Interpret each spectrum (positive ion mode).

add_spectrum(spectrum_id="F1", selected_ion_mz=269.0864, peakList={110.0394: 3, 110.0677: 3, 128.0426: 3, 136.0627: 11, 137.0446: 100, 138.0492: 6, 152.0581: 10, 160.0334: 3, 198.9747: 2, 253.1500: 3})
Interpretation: [M+H]+ of C10H12N4O5, probably Inosine, O=c1nc[nH]c2c1ncn2C1OC(CO)C(O)C1O. (p = 0.88). Observed at 0.4 min.
Candidates for C10H12N4O5 [M+H]+, with the chance of each: Inosine, O=c1nc[nH]c2c1ncn2C1OC(CO)C(O)C1O 88%; other 12%

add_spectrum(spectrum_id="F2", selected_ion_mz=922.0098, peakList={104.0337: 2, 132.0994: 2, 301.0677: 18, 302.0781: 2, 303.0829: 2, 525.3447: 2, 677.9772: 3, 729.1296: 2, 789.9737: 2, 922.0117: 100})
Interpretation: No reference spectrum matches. No confident formula. Neutral losses: C5H8O4 to 789.9737. By mass alone: 104.0337 C3H6NO3+. Observed at 2.7 min.

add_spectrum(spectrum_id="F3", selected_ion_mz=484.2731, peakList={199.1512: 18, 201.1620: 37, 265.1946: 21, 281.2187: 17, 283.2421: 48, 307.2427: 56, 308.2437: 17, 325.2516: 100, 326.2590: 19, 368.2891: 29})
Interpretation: [M+H-H2O]+ of C25H43NO7S; probably CC(CC(=O)NCCS(=O)(=O)O)C1CCC2C3C(O)CC4CC(O)CCC4(C)C3CC(O)C12C or a near isomer. Likely class: Steroids and steroid derivatives. A better scan would help confirm this. (p = 0.78). Observed at 4.2 min.
Assigned peaks: 325.2516 C23H33O+; 283.2421 C21H31+; 265.1946 C20H25+; 201.1620 C15H21+; 199.1512 C12H23S+

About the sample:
Source given for the study: animalia
Instrument: maXis
Preparation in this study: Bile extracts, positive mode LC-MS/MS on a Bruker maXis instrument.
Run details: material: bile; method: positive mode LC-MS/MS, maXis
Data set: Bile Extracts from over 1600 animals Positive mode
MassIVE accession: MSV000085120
